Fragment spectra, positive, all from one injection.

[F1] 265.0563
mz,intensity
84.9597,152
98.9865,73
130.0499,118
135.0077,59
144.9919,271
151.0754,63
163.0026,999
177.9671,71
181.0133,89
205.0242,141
Tentative formulas, best first: C10H9N4O5+, score 0.14. Fragments with one fitting formula: 130.0499 C5H8NO3+. Observed at 0.1 min.

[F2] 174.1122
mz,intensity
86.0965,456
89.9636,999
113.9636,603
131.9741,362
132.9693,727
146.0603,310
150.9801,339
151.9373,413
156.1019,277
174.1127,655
Likely formula C8H15NO3 ([M+H]+, ion C8H16NO3+). Much of the strong signal is not assigned to this ion. Observed at 0.1 min.

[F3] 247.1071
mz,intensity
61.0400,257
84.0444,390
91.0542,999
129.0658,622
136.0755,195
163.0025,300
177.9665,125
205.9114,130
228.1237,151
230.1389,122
Likely Antineoplaston A10, O=C1CCC(NC(=O)Cc2ccccc2)C(=O)N1 or a close isomer (C13H14N2O3, [M+H]+). Observed at 0.1 min.
Annotated peaks: 84.0444 = C4H6NO+ (loss of C9H9NO2); 91.0542 = C7H7+ (loss of C6H8N2O3); 129.0658 = C5H9N2O2+ (loss of C8H6O); 136.0755 = C8H10NO+ (loss of C5H5NO2)
Structure candidates for C13H14N2O3 [M+H]+, most likely first: Antineoplaston A10, O=C1CCC(NC(=O)Cc2ccccc2)C(=O)N1 0.41; O=C1CCC(NC(=O)C2=CC=CCC=C2)C(=O)N1 0.04; not listed 0.55

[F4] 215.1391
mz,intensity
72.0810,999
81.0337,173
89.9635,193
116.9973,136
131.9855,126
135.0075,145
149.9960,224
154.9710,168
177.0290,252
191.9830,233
Composition C10H19N2O3+; not identified further. A better scan would help confirm this. Much of the strong signal is not assigned to this ion. Observed at 0.1 min.

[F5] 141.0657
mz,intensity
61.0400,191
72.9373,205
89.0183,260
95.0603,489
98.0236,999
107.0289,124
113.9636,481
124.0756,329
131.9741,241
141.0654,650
Likely formula C6H8N2O2 ([M+H]+, ion C6H9N2O2+). Observed at 0.1 min.

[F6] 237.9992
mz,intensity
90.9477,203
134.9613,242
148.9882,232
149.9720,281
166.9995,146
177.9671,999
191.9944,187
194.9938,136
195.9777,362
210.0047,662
Reads as inorganic or metal-containing ion. Observed at 0.1 min.

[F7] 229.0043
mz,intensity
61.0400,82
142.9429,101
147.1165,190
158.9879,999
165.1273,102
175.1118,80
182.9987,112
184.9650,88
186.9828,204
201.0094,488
Mass differences fit CO to 201.0094, CH2O2 to 182.9987. Observed at 0.1 min.

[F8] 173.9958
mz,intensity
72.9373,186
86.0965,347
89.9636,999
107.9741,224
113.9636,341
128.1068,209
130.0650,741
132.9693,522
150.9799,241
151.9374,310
Likely iron adduct ion: FeC3H8N3O2+. A better scan would help confirm this. Observed at 0.1 min.

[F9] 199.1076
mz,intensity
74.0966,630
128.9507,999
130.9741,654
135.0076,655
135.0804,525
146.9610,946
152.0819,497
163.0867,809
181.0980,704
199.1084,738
Composition C9H15N2O3+; not identified further. A better scan would help confirm this. Observed at 0.2 min.

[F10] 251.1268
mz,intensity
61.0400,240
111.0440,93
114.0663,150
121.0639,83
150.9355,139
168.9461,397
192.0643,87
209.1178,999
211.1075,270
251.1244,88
Ion formula probably C14H19O4+. Observed at 0.2 min.

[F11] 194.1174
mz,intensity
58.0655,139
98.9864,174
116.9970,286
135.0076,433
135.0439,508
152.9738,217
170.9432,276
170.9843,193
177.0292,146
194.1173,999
Composition C11H16NO2+; not identified further. Observed at 0.2 min.

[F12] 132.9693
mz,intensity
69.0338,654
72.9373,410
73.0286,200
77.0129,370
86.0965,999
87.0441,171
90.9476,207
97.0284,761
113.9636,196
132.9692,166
Not annotated. Observed at 0.2 min.

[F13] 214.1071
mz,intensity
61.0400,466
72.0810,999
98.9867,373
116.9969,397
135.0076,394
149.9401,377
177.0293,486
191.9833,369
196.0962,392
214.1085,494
Ion formula probably C10H16NO4+. Observed at 0.2 min.

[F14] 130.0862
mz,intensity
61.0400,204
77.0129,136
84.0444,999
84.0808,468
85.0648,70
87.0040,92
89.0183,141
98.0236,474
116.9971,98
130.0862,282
Likely formula C6H11NO2 ([M+H]+, ion C6H12NO2+). Observed at 0.2 min.
Annotated peaks: 84.0444 = C4H6NO+ (loss of C2H6O); 84.0808 = C5H10N+ (loss of CH2O2); 85.0648 = C5H9O+ (loss of CH3NO); 130.0862 = C6H12NO2+ precursor

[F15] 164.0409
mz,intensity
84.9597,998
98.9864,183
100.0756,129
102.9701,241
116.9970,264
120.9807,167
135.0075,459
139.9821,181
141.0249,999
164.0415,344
Unknown. Observed at 0.2 min.

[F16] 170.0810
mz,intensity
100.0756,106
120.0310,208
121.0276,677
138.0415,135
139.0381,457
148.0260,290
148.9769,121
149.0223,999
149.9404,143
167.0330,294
Ion formula probably C8H12NO3+. Much of the strong signal is not assigned to this ion. Observed at 0.2 min.

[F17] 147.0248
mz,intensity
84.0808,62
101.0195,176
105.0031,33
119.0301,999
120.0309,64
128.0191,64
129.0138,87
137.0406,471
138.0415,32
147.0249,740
Likely magnesium adduct ion: MgC2H7N2O4+. Observed at 0.2 min.

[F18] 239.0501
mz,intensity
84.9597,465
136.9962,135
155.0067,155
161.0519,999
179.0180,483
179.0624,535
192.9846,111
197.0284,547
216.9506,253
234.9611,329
Not annotated. Observed at 0.2 min.

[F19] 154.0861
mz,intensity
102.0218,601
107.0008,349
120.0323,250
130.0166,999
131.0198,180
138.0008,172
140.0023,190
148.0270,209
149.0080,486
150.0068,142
Composition C8H12NO2+; not identified further. A better scan would help confirm this. Much of the strong signal is not assigned to this ion. Observed at 0.2 min.

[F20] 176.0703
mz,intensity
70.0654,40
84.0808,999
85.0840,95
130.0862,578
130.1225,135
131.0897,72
Ion formula probably C10H10NO2+. Observed at 0.2 min.

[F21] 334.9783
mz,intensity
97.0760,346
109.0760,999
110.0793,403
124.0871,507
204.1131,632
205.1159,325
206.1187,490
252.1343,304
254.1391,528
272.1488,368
Reads as inorganic or metal-containing ion. A better scan would help confirm this. Observed at 0.2 min.

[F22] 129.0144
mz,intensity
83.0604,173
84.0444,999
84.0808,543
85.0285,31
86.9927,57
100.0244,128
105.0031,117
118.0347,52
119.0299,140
Likely magnesium adduct ion: MgC2H5N2O3+. A better scan would help confirm this. Observed at 0.2 min.

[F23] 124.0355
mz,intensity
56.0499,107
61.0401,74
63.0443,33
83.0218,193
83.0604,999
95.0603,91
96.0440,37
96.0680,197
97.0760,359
Fragments with one fitting formula: 56.0499 C3H6N+. Observed at 0.2 min.

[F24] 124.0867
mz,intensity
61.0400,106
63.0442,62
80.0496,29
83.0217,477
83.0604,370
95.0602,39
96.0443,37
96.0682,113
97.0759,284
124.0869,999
Composition C6H10N3+; not identified further. Observed at 0.3 min.
Annotated peaks: 80.0496 = C5H6N+ (loss of CH4N2); 83.0604 = C4H7N2+ (loss of C2H3N); 95.0602 = C5H7N2+ (loss of CH3N); 97.0759 = C5H9N2+ (loss of HCN); 124.0869 = C6H10N3+ precursor

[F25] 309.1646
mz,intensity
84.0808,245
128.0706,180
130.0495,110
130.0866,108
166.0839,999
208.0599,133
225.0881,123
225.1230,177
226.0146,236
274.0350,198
Tentatively fructosyl-lysine, NC(CCCCNCC(=O)C(O)C(O)C(O)CO)C(=O)O or a related isomer (C12H24N2O7, [M+H]+). Observed at 0.3 min.
Annotated peaks: 84.0808 = C5H10N+; 128.0706 = C6H10NO2+ (loss of C6H15NO5); 130.0495 = C5H8NO3+ (loss of C7H17NO4); 130.0866 = C6H12NO2+ (loss of C6H13NO5); 225.1230 = C11H17N2O3+ (loss of CH8O4)
Structure candidates for C12H24N2O7 [M+H]+, most likely first: fructosyl-lysine, NC(CCCCNCC(=O)C(O)C(O)C(O)CO)C(=O)O 0.33; not listed 0.67

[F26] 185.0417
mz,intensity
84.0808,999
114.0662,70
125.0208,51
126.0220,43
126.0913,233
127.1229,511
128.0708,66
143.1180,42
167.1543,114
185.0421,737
Fragments with one fitting formula: 114.0662 C4H8N3O+. Observed at 0.3 min.

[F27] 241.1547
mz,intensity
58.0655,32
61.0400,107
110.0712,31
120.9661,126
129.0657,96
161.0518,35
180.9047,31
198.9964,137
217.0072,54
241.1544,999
Fragments with one fitting formula: 129.0657 C5H9N2O2+, 58.0655 C3H8N+. Observed at 0.3 min.

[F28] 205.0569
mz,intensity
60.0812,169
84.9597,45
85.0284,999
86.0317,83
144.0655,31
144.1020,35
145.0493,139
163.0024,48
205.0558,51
Fragments with one fitting formula: 85.0284 C4H5O2+. Observed at 0.3 min.

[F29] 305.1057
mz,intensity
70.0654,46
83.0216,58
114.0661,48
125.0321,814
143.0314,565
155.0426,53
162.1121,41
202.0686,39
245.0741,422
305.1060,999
Fragments with one fitting formula: 114.0661 C4H8N3O+, 70.0654 C4H8N+. Observed at 0.3 min.

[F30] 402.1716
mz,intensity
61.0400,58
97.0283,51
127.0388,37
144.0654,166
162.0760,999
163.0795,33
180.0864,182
Likely formula C13H24N2O11 ([M+NH4]+, ion C13H28N3O11+). Observed at 0.3 min.
Annotated peaks: 97.0283 = C5H5O2+; 144.0654 = C6H10NO3+; 162.0760 = C6H12NO4+; 180.0864 = C6H14NO5+
Structure candidates for C13H24N2O11 [M+NH4]+, most likely first: NC(=O)NC1OC(CO)C(OC2OC(CO)C(O)C(O)C2O)C(O)C1O 0.16; 1,3-bis[3,4,5-trihydroxy-6-(hydroxymethyl)oxan-2-yl]urea, O=C(NC1OC(CO)C(O)C(O)C1O)NC1OC(CO)C(O)C(O)C1O 0.07; not listed 0.77

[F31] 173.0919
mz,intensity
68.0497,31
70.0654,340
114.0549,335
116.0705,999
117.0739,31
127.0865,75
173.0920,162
Likely Glycyl-L-proline, NCC(=O)N1CCCC1C(=O)O or a close isomer (C7H12N2O3, [M+H]+). Class: Carboxylic acids and derivatives. Observed at 0.3 min.
Annotated peaks: 70.0654 = C4H8N+ (loss of C3H5NO3); 114.0549 = C5H8NO2+ (loss of C2H5NO); 116.0705 = C5H10NO2+ (loss of C2H3NO); 127.0865 = C6H11N2O+ (loss of CH2O2); 173.0920 = C7H13N2O3+ precursor
Structure candidates for C7H12N2O3 [M+H]+, most likely first: Glycyl-L-proline, NCC(=O)N1CCCC1C(=O)O 0.88; not listed 0.12

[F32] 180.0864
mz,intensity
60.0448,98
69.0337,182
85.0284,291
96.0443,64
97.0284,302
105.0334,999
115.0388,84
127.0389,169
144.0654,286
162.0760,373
Likely formula C6H13NO5 ([M+H]+, ion C6H14NO5+). Observed at 0.3 min.
Annotated peaks: 60.0448 = C2H6NO+ (loss of C4H8O4); 69.0337 = C4H5O+ (loss of C2H9NO4); 85.0284 = C4H5O2+ (loss of C2H9NO3); 96.0443 = C5H6NO+ (loss of CH8O4); 97.0284 = C5H5O2+ (loss of CH9NO3); 115.0388 = C5H7O3+ (loss of CH7NO2); 127.0389 = C6H7O3+ (loss of 2 H2O + NH3); 144.0654 = C6H10NO3+ (loss of 2 H2O); 162.0760 = C6H12NO4+ (loss of H2O)
Structure candidates for C6H13NO5 [M+H]+, most likely first: 2-amino-6-(hydroxymethyl)oxane-3,4,5-triol, NC1OC(CO)C(O)C(O)C1O 0.10; 3-amino-3-deoxy-glucopyranose, NC1C(O)C(O)OC(CO)C1O 0.10; 6-(aminomethyl)oxane-2,3,4,5-tetrol, NCC1OC(O)C(O)C(O)C1O 0.05; 2-[amino(hydroxy)methyl]-5-(hydroxymethyl)oxolane-3,4-diol, NC(O)C1OC(CO)C(O)C1O 0.04; not listed 0.71

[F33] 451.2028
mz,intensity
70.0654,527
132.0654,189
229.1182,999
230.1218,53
Fragments with one fitting formula: 132.0654 C5H10NO3+, 70.0654 C4H8N+. Observed at 0.3 min.

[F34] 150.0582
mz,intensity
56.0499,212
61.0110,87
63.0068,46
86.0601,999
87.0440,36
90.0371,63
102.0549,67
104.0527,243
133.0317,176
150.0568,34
[M+H]+ of C5H11NO2S; best candidate, uncertain: Methionine, CSCCC(N)C(=O)O. Observed at 0.4 min.
Annotated peaks: 56.0499 = C3H6N+ (loss of C2H6O2S); 61.0110 = C2H5S+ (loss of C3H7NO2); 86.0601 = C4H8NO+ (loss of CH4OS); 90.0371 = C3H8NS+ (loss of C2H4O2); 102.0549 = C4H8NO2+ (loss of CH4S); 104.0527 = C4H10NS+ (loss of CH2O2); 133.0317 = C5H9O2S+ (loss of NH3); 150.0568 = C5H12NO2S+ precursor
Structure candidates for C5H11NO2S [M+H]+, most likely first: Methionine, CSCCC(N)C(=O)O 0.56; not listed 0.44

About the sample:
Source: Homo sapiens
Instrument: Q Exactive
Clinical group: type 1 diabetes, overweight
Material: urine
Method: C18 RP-UHPLC, positive mode, Q Exactive
Project: IIN - Seed Urine Data
Repository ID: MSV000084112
